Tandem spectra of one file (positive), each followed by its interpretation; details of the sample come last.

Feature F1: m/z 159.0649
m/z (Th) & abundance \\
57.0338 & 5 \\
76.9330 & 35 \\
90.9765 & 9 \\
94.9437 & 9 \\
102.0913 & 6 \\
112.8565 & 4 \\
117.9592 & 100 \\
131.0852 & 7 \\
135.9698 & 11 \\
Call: Reads as inorganic or metal-containing ion. Estimated probability 0.80. Retention time: 6.5 min.

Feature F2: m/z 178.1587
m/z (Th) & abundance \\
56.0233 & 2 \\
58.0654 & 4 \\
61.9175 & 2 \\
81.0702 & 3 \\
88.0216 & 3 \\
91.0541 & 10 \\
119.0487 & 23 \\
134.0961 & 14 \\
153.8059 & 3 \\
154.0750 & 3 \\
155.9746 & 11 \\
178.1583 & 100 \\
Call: Ion formula probably C12H20N+. Retention time: 6.5 min.

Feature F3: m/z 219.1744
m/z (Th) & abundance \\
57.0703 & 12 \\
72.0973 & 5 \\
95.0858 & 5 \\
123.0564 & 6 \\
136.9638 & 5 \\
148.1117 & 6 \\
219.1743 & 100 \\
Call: Composition C15H23O+; not identified further. A better scan would help confirm this. Retention time: 6.6 min.

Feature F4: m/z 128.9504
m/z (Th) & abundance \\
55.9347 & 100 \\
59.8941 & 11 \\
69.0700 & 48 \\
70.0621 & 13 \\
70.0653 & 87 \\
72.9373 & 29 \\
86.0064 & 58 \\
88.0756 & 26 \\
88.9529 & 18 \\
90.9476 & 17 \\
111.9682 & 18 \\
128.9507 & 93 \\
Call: Probably not a sample metabolite as such: iron adduct ion, FeC2H3NO2+. A better scan would help confirm this. Estimated probability 0.95. Retention time: 6.6 min.

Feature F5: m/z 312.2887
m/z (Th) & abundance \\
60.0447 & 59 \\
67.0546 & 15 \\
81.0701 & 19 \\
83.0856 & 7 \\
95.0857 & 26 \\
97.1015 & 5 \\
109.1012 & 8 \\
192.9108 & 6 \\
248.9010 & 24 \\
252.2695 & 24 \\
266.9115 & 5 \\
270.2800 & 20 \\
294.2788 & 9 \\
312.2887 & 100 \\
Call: A weak lead: Cer 19:0;O2, C19H39NO3, [M+H-H2O]+. Estimated probability 0.52. Retention time: 6.7 min.
Annotated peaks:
312.2887 C19H38NO2+ precursor
294.2788 C19H36NO+ loss of H2O
109.1012 C8H13+
97.1015 C7H13+
95.0857 C7H11+
83.0856 C6H11+
81.0701 C6H9+
67.0546 C5H7+
60.0447 C2H6NO+

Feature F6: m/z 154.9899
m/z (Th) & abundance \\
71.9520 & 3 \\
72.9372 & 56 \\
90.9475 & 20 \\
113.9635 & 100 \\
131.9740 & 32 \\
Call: Reads as inorganic or metal-containing ion. Estimated probability 0.80. Retention time: 6.7 min.

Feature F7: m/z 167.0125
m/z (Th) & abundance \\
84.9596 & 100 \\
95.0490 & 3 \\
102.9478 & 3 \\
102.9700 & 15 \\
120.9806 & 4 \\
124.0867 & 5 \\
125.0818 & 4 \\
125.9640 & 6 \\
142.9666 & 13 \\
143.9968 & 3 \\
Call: Reads as inorganic or metal-containing ion. Estimated probability 0.80. Retention time: 6.7 min.

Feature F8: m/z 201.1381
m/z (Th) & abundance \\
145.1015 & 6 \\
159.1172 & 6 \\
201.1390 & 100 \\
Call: Likely formula C13H16N2 ([M+H]+, ion C13H17N2+). Estimated probability 0.82. Retention time: 6.7 min.
Annotated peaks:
201.1390 C13H17N2+ precursor
159.1172 C12H15+ loss of CH2N2
145.1015 C11H13+ loss of C2H4N2

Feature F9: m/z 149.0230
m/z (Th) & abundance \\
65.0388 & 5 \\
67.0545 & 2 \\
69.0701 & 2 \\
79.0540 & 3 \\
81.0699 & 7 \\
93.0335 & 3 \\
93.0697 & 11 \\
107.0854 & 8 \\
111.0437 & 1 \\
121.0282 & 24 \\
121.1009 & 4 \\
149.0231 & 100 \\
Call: Composition C8H5O3+; not identified further. Retention time: 6.7 min.

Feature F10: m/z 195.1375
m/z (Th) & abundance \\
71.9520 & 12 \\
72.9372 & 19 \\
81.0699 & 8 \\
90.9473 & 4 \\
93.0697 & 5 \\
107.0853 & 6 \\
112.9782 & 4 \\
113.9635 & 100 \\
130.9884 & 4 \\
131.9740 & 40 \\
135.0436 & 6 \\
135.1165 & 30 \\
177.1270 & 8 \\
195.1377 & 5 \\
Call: Likely formula C12H18O2 ([M+H]+, ion C12H19O2+). Some main peaks are unassigned, so the spectrum may be mixed. Retention time: 6.7 min.

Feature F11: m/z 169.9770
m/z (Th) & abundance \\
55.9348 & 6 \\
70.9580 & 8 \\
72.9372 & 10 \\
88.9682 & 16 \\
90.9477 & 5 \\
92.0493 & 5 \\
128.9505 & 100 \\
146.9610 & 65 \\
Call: Reads as inorganic or metal-containing ion. Estimated probability 0.80. Retention time: 6.8 min.

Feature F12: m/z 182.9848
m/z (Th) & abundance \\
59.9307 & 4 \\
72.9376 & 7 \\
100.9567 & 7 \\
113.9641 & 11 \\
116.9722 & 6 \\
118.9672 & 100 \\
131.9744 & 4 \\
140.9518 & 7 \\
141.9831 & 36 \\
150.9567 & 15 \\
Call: Reads as inorganic or metal-containing ion. Estimated probability 0.80. Retention time: 6.8 min.

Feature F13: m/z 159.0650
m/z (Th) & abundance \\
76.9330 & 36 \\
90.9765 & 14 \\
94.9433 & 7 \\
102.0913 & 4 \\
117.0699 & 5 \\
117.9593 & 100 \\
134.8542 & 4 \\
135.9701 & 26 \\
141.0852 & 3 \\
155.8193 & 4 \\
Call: Reads as inorganic or metal-containing ion. Estimated probability 0.80. Retention time: 6.8 min.

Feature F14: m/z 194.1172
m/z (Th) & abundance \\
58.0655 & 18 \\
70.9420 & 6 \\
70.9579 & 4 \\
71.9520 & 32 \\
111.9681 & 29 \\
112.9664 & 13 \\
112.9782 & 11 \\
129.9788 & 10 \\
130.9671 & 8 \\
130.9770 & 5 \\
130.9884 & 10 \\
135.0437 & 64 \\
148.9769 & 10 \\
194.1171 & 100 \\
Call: Likely formula C11H16NO2 ([M]+, ion C11H16NO2+). Retention time: 6.9 min.

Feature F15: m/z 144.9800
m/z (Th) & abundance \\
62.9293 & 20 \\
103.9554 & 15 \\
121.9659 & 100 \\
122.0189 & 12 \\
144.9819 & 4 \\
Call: Reads as inorganic or metal-containing ion. Estimated probability 0.80. Retention time: 7.0 min.

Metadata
Sample origin: Rattus
Mass spectrometer: Q Exactive
Preparation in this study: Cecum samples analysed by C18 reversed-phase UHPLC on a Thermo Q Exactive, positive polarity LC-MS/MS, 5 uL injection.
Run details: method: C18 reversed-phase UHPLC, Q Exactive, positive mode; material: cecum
Dataset: SEED - Rat Cecum
MassIVE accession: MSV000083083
